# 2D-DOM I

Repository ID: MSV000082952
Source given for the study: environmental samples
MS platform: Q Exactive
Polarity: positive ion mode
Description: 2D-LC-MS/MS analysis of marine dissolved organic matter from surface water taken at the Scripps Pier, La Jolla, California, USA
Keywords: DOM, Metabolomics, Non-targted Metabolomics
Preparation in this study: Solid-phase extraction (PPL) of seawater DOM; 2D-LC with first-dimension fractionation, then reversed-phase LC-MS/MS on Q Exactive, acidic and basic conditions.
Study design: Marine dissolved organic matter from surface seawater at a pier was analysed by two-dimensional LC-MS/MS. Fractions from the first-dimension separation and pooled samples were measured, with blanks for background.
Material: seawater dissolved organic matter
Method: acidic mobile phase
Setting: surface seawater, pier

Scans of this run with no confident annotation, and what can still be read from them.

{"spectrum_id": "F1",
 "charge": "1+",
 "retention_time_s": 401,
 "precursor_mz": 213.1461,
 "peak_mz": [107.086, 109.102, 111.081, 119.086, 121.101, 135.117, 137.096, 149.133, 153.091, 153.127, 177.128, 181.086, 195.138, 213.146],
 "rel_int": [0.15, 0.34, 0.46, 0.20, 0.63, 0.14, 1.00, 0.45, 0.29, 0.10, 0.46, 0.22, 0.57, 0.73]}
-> Tentative composition C10H22NaO3+. This ion alone may not settle the call.

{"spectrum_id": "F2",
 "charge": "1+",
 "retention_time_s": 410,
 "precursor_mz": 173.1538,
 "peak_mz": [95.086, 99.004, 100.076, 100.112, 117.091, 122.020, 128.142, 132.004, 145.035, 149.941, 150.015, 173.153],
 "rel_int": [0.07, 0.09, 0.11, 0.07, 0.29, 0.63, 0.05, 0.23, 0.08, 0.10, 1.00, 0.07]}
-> C10H21O2+; most likely C10H20O2 as [M+H]+. No structure assigned. Much of the strong signal is not assigned to this ion.

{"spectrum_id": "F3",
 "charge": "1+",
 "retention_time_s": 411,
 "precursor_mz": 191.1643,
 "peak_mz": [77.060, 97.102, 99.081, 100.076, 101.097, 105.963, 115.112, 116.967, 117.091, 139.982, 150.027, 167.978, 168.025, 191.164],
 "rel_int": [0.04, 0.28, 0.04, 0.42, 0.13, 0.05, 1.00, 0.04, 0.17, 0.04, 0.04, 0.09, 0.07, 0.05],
 "ion": ["C3H9O2+", "C7H13+", "C6H11O+", "", "C6H13O+", "", "C7H15O+", "", "C6H13O2+", "", "", "", "", "C10H23O3+ (precursor)"]}
-> Tentative composition C10H23O3+. A better scan would help confirm this. (p = 0.76).
Chance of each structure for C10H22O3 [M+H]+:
- 1-(1-butoxypropan-2-yloxy)propan-2-ol, CCCCOCC(C)OCC(C)O, p=13%
- something else, p=87%

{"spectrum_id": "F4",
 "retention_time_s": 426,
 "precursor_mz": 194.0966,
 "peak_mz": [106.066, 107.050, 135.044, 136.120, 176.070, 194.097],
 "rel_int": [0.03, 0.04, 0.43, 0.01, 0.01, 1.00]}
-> Not annotated.

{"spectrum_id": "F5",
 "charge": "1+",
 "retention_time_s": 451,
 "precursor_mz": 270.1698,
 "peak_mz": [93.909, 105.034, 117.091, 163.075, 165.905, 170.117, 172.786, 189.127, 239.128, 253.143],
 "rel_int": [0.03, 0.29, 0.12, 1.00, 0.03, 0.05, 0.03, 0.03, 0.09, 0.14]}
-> C14H24NO4+; most likely C14H20O4 as [M+NH4]+. No structure assigned. Much of the strong signal is not assigned to this ion.

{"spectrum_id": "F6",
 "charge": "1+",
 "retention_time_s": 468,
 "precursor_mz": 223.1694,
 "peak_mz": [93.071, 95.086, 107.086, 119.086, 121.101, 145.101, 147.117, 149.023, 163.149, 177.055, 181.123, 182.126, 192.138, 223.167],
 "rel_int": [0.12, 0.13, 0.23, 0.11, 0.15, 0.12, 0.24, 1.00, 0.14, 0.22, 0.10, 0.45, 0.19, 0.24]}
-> Ion formula C14H23O2+; adduct and structure open.

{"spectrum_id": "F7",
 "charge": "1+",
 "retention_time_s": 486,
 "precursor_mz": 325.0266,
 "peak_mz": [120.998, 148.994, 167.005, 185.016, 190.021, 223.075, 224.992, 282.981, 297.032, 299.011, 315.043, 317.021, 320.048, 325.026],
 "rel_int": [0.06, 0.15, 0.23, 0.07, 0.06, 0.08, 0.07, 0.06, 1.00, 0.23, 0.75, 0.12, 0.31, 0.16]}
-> Precursor loses CO to 297.032, C6H8O6 to 148.994.

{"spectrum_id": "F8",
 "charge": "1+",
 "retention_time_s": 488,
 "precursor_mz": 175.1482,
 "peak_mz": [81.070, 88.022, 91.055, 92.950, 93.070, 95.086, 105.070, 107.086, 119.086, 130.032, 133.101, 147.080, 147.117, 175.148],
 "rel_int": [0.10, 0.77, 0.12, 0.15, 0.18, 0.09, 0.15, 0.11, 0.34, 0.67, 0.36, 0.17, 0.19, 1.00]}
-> Ion formula C13H19+; adduct and structure open.

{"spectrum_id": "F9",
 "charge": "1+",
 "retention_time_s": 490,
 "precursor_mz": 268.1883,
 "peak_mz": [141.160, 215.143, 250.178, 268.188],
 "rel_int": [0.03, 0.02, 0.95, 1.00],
 "ion": ["", "", "C13H25NNaO2+", "C13H27NNaO3+ (precursor)"]}
-> Tentative composition C13H27NNaO3+. (p = 0.68)

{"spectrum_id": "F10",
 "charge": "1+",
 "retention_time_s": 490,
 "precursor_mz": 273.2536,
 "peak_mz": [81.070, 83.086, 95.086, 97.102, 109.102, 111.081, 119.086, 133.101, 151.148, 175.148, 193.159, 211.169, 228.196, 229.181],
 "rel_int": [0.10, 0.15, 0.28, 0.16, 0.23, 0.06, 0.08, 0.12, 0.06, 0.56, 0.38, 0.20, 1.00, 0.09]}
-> Ranked ion formulas (unconfirmed): C15H33N2O2+ (score 0.18, explains 66%). Precursor loses C2H7N to 228.196. By mass alone: 151.148 C11H19+, 97.102 C7H13+, 83.086 C6H11+.

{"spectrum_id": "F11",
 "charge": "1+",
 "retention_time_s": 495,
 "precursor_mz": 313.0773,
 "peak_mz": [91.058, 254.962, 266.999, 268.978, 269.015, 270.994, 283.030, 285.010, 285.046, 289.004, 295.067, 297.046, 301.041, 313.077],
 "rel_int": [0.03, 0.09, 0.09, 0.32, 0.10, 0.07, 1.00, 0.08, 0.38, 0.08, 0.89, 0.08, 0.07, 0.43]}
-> Ranked ion formulas (unconfirmed): C14H18ClN2O2S+ (score 0.21, explains 51%). Precursor loses H2O to 295.067, C2H4 to 285.046.

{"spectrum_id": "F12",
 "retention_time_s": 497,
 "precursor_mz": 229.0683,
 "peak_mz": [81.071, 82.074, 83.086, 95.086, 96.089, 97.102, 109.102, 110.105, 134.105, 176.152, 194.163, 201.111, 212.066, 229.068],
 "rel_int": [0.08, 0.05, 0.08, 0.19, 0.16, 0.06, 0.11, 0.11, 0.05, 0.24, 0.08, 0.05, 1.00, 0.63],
 "ion": ["C6H9+", "", "", "", "", "", "", "", "", "", "", "", "C14H12S+•", "C14H13OS+ (precursor)"]}
-> Tentative composition C14H13OS+. (p = 0.65)

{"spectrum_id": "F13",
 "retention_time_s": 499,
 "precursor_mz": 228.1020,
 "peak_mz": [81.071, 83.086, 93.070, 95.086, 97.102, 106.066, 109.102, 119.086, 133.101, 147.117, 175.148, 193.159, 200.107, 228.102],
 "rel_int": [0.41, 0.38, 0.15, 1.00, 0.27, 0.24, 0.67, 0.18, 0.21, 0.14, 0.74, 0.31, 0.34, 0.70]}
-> C14H14NO2+; most likely C14H13NO2 as [M+H]+. No structure assigned.

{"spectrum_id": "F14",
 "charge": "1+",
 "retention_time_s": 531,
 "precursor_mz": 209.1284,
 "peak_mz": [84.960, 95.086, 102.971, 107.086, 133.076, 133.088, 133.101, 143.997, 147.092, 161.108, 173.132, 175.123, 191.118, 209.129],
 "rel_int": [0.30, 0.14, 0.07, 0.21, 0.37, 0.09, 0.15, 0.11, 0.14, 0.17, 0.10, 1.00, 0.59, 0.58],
 "ion": ["", "C7H11+", "", "C8H11+", "C8H9N2+", "", "C10H13+", "", "C9H11N2+", "C10H13N2+", "", "", "C11H15N2O+", "C11H17N2O2+ (precursor)"]}
-> Ion formula C11H17N2O2+; adduct and structure open. (p = 1.00)

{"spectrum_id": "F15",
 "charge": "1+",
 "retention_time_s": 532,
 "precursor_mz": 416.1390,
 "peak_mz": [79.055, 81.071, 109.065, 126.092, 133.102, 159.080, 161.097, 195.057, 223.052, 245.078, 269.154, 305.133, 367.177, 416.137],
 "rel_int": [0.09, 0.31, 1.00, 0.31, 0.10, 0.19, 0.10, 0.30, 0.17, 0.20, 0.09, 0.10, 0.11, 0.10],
 "ion": ["C6H7+", "C6H9+", "C7H9O+", "C7H12NO+", "C10H13+", "C11H11O+", "C11H13O+", "C11H12ClO+", "C12H12ClO2+", "", "C18H21O2+", "", "", "C20H28Cl2NO4+ (precursor)"]}
-> Tentative composition C20H28Cl2NO4+. (p = 0.62)

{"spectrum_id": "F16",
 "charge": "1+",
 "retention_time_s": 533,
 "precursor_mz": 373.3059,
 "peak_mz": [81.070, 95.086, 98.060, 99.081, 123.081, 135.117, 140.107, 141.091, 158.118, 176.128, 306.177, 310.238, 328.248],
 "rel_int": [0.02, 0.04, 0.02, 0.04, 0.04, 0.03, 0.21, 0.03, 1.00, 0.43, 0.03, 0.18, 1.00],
 "ion": ["", "C7H11+", "", "C6H11O+", "C8H11O+", "", "C8H14NO+", "", "C8H16NO2+", "C8H18NO3+", "", "C18H32NO3+", "C18H34NO4+"]}
-> Tentative composition C20H41N2O4+. (p = 0.71)

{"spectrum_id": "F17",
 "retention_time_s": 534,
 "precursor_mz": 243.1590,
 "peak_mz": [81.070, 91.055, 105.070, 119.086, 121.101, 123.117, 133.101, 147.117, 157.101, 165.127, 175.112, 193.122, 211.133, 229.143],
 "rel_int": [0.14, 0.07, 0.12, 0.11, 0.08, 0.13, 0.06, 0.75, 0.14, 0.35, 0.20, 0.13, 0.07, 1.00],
 "ion": ["C6H9+", "C7H7+", "C8H9+", "C9H11+", "C9H13+", "C9H15+", "C10H13+", "C11H15+", "C12H13+", "C11H17O+", "C12H15O+", "C12H17O2+", "C12H19O3+", "C12H21O4+"]}
-> Tentatively the lipid FA 12:2;O2 methyl ester (C13H22O4, [M+H]+). (p = 0.55)

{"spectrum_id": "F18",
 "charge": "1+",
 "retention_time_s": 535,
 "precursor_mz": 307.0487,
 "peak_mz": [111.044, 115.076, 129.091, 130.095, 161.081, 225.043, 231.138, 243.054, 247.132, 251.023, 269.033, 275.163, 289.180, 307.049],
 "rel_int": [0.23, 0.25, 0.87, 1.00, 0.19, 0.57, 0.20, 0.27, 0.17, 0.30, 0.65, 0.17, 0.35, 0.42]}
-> Reads as metal adduct ion. A better scan would help confirm this. (p = 0.86)

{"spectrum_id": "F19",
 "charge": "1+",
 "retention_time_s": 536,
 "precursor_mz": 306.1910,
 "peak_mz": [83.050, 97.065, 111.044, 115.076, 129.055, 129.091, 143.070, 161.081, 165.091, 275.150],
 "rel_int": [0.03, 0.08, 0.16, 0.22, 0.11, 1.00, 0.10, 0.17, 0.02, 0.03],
 "ion": ["", "C6H9O+", "C6H7O2+", "C6H11O2+", "C6H9O3+", "C7H13O2+", "C7H11O3+", "C7H13O4+", "", ""]}
-> Tentatively 6-O-(6-methoxy-6-oxohexyl) 1-O-methyl hexanedioate, COC(=O)CCCCCOC(=O)CCCCC(=O)OC or a related isomer (C14H24O6, [M+NH4]+). (p = 0.51).
Chance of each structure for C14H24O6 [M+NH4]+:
- 6-O-(6-methoxy-6-oxohexyl) 1-O-methyl hexanedioate, COC(=O)CCCCCOC(=O)CCCCC(=O)OC, p=27%
- something else, p=73%

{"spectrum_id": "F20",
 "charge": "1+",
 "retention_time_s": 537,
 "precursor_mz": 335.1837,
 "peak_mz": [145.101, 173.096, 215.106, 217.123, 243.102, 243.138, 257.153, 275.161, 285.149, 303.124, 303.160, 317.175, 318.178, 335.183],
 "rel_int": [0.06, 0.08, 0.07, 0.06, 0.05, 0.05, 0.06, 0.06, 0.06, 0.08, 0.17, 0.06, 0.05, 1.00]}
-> By mass alone: 145.101 C11H13+.

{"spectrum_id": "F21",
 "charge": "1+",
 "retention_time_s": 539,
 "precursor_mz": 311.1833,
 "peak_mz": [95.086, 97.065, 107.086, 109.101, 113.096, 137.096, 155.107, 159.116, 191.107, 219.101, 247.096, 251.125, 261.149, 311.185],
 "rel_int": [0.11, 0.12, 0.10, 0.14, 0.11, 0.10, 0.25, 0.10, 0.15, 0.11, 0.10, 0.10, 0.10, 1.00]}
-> By mass alone: 155.107 C9H15O2+, 137.096 C9H13O+, 113.096 C7H13O+, 109.101 C8H13+, 107.086 C8H11+, 97.065 C6H9O+, 95.086 C7H11+.

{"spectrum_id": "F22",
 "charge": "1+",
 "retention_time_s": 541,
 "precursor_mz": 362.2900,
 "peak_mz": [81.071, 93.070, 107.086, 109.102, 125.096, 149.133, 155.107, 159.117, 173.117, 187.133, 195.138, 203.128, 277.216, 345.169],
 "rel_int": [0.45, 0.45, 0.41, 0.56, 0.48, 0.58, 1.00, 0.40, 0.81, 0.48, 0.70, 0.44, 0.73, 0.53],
 "ion": ["C6H9+", "C7H9+", "C8H11+", "C8H13+", "C8H13O+", "C11H17+", "C9H15O2+", "C12H15+", "C9H17O3+", "C10H19O3+", "C12H19O2+", "C10H19O4+", "C18H29O2+", ""]}
-> C19H40NO5+; most likely C19H36O5 as [M+NH4]+. No structure assigned. Class: Fatty Acyls. (p = 0.95)

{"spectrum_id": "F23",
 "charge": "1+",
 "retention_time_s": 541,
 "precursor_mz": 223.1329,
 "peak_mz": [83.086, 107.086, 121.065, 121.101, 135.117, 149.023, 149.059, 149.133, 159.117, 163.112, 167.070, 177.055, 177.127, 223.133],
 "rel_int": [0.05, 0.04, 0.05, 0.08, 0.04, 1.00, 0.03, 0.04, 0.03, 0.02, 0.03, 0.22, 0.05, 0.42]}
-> C13H19O3+; most likely C13H18O3 as [M+H]+. No structure assigned. Much of the strong signal is not assigned to this ion.

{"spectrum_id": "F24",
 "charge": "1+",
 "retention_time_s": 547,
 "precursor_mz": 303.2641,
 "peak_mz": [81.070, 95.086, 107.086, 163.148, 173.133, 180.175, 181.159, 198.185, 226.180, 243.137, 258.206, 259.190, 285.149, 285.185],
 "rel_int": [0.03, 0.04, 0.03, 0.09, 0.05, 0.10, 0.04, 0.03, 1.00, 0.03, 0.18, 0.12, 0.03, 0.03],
 "ion": ["", "", "", "C12H19+", "", "", "", "", "C13H24NO2+", "", "C14H28NO3+", "", "", ""]}
-> Tentative composition C16H35N2O3+. (p = 0.60)

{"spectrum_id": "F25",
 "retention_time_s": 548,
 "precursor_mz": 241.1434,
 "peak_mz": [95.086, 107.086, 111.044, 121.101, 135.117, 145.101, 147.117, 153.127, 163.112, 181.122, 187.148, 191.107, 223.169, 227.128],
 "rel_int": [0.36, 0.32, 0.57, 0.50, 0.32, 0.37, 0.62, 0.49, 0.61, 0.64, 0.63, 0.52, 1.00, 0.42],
 "ion": ["C7H11+", "C8H11+", "C6H7O2+", "C9H13+", "C10H15+", "C11H13+", "C11H15+", "C10H17O+", "C11H15O+", "C11H17O2+", "", "C12H15O2+", "", "C12H19O4+"]}
-> Ion formula C13H21O4+; adduct and structure open. (p = 0.91)

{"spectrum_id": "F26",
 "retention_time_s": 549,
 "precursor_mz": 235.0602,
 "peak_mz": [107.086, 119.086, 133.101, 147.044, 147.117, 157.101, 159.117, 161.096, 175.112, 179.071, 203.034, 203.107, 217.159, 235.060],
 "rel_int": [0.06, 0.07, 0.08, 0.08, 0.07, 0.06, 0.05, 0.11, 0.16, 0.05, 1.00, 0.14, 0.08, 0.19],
 "ion": ["", "C9H11+", "", "C9H7O2+", "", "", "", "", "", "C10H11O3+", "C11H7O4+", "", "", "C12H11O5+ (precursor)"]}
-> C12H11O5+; most likely C12H10O5 as [M+H]+. No structure assigned. (p = 0.80)

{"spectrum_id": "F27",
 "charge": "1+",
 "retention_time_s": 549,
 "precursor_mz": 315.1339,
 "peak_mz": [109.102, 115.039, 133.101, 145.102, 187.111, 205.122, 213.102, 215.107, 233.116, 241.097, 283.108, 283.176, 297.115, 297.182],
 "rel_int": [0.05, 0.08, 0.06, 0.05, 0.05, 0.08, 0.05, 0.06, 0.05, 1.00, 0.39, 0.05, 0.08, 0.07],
 "ion": ["C8H13+", "C5H7O3+", "C10H13+", "C11H13+", "C13H15O+", "C13H17O2+", "C13H13N2O+", "C14H15O2+", "", "C14H13N2O2+", "C16H15N2O3+", "", "", ""]}
-> C17H19N2O4+; most likely C17H18N2O4 as [M+H]+. No structure assigned. (p = 0.89)

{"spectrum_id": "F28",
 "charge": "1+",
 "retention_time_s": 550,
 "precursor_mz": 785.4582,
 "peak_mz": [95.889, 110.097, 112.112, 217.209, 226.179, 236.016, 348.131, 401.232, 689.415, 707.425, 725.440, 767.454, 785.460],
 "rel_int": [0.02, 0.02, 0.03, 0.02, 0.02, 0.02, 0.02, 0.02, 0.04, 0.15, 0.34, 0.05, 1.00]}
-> Precursor loses C2H4O2 to 725.440. By mass alone: 112.112 C7H14N+.

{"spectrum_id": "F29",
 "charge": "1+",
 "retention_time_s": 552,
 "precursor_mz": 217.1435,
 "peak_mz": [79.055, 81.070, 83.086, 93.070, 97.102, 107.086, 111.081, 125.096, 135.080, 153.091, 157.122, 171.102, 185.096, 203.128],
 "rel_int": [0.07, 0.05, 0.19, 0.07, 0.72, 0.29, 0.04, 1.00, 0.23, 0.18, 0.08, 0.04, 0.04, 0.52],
 "ion": ["C6H7+", "C6H9+", "C6H11+", "C7H9+", "C7H13+", "C8H11+", "C7H11O+", "C8H13O+", "C9H11O+", "C9H13O2+", "C9H17O2+ (*CCCCCCCC(=O)OC)", "C9H15O3+", "", "C10H19O4+"]}
-> Likely Dimethyl azelate, COC(=O)CCCCCCCC(=O)OC (C11H20O4, [M+H]+). (p = 0.71).
Chance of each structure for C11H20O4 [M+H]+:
- Dimethyl azelate, COC(=O)CCCCCCCC(=O)OC, p=71%
- 10-Methoxy-10-oxodecanoic acid, COC(=O)CCCCCCCCC(=O)O, p=4%
- something else, p=25%
